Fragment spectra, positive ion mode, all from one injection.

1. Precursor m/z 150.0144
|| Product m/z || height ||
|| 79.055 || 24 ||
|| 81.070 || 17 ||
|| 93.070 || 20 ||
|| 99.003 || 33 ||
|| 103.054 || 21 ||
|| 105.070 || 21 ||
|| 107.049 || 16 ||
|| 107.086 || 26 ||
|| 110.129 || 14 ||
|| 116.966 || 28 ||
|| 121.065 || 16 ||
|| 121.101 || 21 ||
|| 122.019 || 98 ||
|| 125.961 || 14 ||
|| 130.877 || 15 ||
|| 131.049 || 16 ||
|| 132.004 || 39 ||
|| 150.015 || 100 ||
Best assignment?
Mass differences fit H2O to 132.004, CO to 122.019. tR 199 s.

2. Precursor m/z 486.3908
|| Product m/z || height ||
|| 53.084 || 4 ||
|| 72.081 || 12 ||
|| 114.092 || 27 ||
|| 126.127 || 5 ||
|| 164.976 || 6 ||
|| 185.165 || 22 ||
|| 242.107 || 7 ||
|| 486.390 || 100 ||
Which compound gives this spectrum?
The ion is C26H52N3O5+. This scan alone may not settle the call. tR 247 s.
Peaks:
72.081 C4H10N+
114.092 C6H12NO+
126.127 C8H16N+
185.165 C10H21N2O+
486.390 C26H52N3O5+ precursor

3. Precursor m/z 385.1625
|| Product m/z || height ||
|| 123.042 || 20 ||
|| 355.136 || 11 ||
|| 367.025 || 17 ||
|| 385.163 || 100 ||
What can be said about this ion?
The ion is C20H26NaO6+. tR 205 s.

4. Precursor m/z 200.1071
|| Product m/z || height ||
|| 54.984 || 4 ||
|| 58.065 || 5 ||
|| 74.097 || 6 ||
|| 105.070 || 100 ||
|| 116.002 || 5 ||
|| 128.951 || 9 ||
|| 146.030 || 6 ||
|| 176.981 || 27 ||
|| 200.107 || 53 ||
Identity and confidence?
Formula candidates: C13H14NO+, score 0.88. If right, neutral C13H13NO, [M+H]+. Assuming C13H14NO+: peaks explained: 105.070 C8H9+, 58.065 C3H8N+. tR 130 s.

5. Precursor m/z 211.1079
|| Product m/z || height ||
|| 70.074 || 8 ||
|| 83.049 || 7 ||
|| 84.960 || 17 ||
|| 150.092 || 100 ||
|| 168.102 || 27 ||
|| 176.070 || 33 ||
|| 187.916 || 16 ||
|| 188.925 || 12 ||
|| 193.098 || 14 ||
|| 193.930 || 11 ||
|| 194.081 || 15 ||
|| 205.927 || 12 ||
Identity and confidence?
Ion formula probably C10H15N2O3+. Another ion of the same compound would help confirm this. tR 109 s.
Peaks:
83.049 C5H7O+
150.092 C9H12NO+ (loss of CH3NO2)
168.102 C9H14NO2+ (loss of HNCO)
176.070 C10H10NO2+ (loss of H2O + NH3)
193.098 C10H13N2O2+ (loss of H2O)
194.081 C10H12NO3+ (loss of NH3)

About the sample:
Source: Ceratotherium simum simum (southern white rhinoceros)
Instrument: Q Exactive
This injection: latitude and longitude as deposited: 32.88 N, 117.23 W; health: healthy; extract: methanol-water (1:1); sex: female; setting: zoo; method: C18 reverse phase, positive ESI, Q Exactive; material: feces
Study: SD Zoo - Rhino fecal samples 2019
Accession: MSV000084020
